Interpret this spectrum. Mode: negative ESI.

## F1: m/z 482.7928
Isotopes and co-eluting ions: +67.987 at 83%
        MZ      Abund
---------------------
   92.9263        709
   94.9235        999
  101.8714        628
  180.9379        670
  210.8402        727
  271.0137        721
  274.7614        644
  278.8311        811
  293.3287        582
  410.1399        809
Likely inorganic or metal-containing ion. (p = 0.65). Observed at 18.3 min. Energy setting: 25.

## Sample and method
Source: Homo sapiens
Acquired on: Thermo Q Exactive Orbitrap
Medium: DMEM with 10% fetal bovine serum
Extract: methanol-chloroform lipid extraction
Material: renal cancer cells
Strain: RCC4
Method: negative ion mode
Genotype: STBD1 knockdown (shSTBD1)
Project: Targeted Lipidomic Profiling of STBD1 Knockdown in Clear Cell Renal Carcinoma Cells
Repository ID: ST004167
